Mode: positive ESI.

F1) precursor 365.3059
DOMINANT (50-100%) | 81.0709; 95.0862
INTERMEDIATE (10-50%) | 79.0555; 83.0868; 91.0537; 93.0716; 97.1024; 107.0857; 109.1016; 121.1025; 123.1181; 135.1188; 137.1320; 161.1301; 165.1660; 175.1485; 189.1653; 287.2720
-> The ion is C23H41O3+. This scan alone may not settle the call. Retention time: 367 s.

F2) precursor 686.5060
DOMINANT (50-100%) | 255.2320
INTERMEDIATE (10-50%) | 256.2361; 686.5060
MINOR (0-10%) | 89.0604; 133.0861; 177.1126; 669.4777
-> Tentatively CCCCCCCCCCCCCC(=O)OCCOCCOCCOCCOCCOCCOCCOCCOCCOCCO or a related isomer (C34H68O12, [M+NH4]+). Likely class: Fatty Acyls. Retention time: 330 s.
Ranked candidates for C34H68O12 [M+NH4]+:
- 0.62 CCCCCCCCCCCCCC(=O)OCCOCCOCCOCCOCCOCCOCCOCCOCCOCCO
- 0.38 none of these

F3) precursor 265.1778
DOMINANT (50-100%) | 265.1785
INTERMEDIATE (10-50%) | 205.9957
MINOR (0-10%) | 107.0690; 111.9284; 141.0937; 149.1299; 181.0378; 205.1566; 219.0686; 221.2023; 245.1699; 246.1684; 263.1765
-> The ion is C14H26NaO3+. This ion alone may not settle the call. Retention time: 257 s.

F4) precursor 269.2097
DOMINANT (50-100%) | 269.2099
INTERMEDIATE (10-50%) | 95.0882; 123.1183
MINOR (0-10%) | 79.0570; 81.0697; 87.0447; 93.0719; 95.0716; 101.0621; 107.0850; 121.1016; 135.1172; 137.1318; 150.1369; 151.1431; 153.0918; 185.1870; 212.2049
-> Tentative composition C14H30NaO3+. This ion alone may not settle the call. Retention time: 274 s.

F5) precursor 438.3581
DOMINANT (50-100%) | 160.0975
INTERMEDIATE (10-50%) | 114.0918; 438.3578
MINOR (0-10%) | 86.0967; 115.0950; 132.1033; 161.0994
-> Likely formula C26H47NO4 ([M+H]+, ion C26H48NO4+). Likely class: Carboxylic acids and derivatives. Retention time: 323 s.

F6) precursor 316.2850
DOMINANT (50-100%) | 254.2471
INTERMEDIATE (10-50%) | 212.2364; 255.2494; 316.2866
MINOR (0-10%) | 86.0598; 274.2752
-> Tentative composition C18H38NO3+. This scan alone may not settle the call. Retention time: 284 s.

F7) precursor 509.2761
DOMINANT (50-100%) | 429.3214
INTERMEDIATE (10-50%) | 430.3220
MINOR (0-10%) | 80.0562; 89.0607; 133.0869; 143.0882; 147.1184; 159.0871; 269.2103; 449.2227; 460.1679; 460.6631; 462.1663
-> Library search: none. No formula scored well. Precursor loses SO3 to 429.3214. Small ions: 133.0869 C6H13O3+, 89.0607 C4H9O2+. Retention time: 241 s.

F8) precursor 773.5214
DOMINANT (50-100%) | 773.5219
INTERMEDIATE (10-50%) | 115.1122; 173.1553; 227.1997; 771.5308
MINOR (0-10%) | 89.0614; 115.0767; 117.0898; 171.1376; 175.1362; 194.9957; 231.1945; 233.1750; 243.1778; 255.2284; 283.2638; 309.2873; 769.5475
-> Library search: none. No formula scored well. Small ions: 115.1122 C7H15O+. Retention time: 477 s.

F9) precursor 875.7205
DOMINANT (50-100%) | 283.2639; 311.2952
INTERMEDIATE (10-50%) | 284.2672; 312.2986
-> Fragments: 311.2952 C20H39O2+, 283.2639 C18H35O2+. Tentatively CCCCCCCCCCCCCCCCCC(=O)OCCOCCOCCOCCOCCOCCOCCOCCOC(=O)CCCCCCCCCCCCCCC or a related isomer (C50H98O11, [M+H]+). Retention time: 539 s.
Ranked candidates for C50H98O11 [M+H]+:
- 0.40 CCCCCCCCCCCCCCCCCC(=O)OCCOCCOCCOCCOCCOCCOCCOCCOC(=O)CCCCCCCCCCCCCCC
- 0.60 none of these

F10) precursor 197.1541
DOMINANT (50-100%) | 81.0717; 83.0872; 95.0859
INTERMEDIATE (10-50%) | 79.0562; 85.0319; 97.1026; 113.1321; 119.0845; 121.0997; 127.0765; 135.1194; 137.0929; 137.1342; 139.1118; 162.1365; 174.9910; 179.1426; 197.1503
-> The ion is C12H21O2+. This ion alone may not settle the call. Much of the strong signal is not assigned to this ion. Retention time: 235 s.

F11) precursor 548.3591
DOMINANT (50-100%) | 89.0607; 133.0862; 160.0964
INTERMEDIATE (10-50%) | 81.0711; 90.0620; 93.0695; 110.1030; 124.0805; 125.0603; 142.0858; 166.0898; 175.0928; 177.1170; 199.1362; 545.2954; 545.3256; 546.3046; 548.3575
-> Fragment formulas: 160.0964 C7H14NO3+, 142.0858 C7H12NO2+. Tentative composition C31H50NO7+. Retention time: 184 s.

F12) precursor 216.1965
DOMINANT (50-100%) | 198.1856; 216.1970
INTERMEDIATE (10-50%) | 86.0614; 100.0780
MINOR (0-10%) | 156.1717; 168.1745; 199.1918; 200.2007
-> The ion is C12H26NO2+. This scan alone may not settle the call. Retention time: 175 s.
Ranked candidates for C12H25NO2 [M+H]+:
- 0.06 butoctamide, CCCCC(CC)CNC(=O)CC(C)O
- 0.04 5-hydroxy-N-methylundecanamide, CCCCCCC(O)CCCC(=O)NC
- 0.90 none of these

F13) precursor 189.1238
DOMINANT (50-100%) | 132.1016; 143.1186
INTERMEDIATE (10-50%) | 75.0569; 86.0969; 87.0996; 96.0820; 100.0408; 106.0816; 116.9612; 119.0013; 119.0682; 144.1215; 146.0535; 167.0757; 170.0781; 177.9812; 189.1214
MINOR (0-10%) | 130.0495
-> [M+H]+ of C8H16N2O3; probably Gly-Leu, CC(C)CC(NC(=O)CN)C(=O)O or a near isomer. Likely class: Carboxylic acids and derivatives. This scan alone may not settle the call. Retention time: 44 s.
Ranked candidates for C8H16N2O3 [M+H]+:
- 0.76 Gly-Leu, CC(C)CC(NC(=O)CN)C(=O)O
- 0.03 Gly-Ile, CCC(C)C(NC(=O)CN)C(=O)O
- 0.21 none of these

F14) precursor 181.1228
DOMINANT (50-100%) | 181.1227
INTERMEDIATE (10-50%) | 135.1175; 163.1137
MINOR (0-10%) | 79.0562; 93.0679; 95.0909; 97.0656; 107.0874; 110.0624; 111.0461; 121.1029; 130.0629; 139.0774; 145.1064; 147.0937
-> The ion is C11H17O2+. This scan alone may not settle the call. Retention time: 186 s.

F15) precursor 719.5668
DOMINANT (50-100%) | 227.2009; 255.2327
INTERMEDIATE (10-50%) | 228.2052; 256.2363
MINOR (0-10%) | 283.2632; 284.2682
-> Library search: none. Tentative formulas, best first: C40H79O10+ (63% of fragment height). If right, neutral C40H78O10, [M+H]+. Under C40H79O10+: fragment formulas: 283.2632 C18H35O2+, 255.2327 C16H31O2+, 227.2009 C14H27O2+. Retention time: 507 s.

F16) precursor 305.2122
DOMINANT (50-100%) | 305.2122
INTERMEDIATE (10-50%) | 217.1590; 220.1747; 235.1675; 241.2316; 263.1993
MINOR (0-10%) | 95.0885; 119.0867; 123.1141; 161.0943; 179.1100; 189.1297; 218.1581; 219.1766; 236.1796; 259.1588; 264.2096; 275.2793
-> Tentative composition C19H29O3+. This scan alone may not settle the call. Retention time: 281 s.

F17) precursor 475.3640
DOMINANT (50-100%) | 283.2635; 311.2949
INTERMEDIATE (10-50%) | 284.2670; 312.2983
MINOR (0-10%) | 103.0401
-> [M+H]+ of C26H50O7; probably 2-[2-[2-(2-octadecanoyloxyethoxy)ethoxy]ethoxy]acetic acid, CCCCCCCCCCCCCCCCCC(=O)OCCOCCOCCOCC(=O)O or a near isomer. Likely class: Carboxylic acids and derivatives. Retention time: 431 s.
Ranked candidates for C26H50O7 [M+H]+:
- 0.76 2-[2-[2-(2-octadecanoyloxyethoxy)ethoxy]ethoxy]acetic acid, CCCCCCCCCCCCCCCCCC(=O)OCCOCCOCCOCC(=O)O
- 0.24 none of these

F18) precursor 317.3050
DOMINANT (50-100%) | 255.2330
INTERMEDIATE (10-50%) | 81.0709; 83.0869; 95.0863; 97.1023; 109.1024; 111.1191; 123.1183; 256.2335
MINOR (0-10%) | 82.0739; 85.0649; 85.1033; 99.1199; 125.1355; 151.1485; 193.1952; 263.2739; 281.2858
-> Tentative composition C19H41O3+. This ion alone may not settle the call. Retention time: 348 s.

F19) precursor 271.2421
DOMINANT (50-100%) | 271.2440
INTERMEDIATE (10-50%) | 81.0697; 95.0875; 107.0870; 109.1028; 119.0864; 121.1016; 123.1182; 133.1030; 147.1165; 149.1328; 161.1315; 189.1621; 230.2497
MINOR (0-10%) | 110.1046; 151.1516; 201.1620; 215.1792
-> Tentative composition C20H31+. This scan alone may not settle the call. Retention time: 283 s.

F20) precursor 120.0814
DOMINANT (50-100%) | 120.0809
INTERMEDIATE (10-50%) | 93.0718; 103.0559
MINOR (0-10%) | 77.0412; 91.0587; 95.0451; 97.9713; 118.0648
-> The ion is C8H10N+. This scan alone may not settle the call. Retention time: 36 s.

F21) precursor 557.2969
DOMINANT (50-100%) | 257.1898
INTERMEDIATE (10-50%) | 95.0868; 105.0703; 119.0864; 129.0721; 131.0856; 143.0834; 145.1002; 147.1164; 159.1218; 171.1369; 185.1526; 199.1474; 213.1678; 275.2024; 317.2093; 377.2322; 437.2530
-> Assigned ions: 257.1898 C18H25O+, 95.0868 C7H11+. Tentative composition C28H45O11+. Retention time: 237 s.

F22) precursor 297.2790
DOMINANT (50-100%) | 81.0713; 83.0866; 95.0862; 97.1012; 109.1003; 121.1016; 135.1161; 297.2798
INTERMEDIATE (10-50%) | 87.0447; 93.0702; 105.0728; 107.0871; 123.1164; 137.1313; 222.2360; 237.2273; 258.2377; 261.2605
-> The ion is C19H37O2+. Retention time: 320 s.

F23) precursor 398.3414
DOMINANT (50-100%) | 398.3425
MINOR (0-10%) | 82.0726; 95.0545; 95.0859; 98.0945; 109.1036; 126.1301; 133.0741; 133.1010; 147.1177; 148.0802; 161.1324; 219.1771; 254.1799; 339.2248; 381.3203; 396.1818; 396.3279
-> Tentative composition C27H44NO+. Retention time: 228 s.

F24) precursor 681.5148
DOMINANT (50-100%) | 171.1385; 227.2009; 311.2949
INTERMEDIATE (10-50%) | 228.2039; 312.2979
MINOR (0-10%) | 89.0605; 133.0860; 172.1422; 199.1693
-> Main product ions: 311.2949 C20H39O2+, 227.2009 C14H27O2+, 171.1385 C10H19O2+. Tentatively CCCCCCCCCCCCCCCCCC(=O)OCCOCCOCCOCCOCCOCCOCCOCCOCCO or a related isomer (C36H72O11, [M+H]+). Likely class: Fatty Acyls. Retention time: 416 s.
Ranked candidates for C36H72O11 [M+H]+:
- 0.50 CCCCCCCCCCCCCCCCCC(=O)OCCOCCOCCOCCOCCOCCOCCOCCOCCO
- 0.50 none of these

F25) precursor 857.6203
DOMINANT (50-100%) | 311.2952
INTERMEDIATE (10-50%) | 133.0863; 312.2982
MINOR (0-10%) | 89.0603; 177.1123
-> Tentative composition C44H89O15+. Retention time: 405 s.

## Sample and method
Organism: Homo sapiens
MS platform: maXis
Run details: material: feces (swab extract); extract: 90% ethanol
Data set: AMG 500 09202016
MassIVE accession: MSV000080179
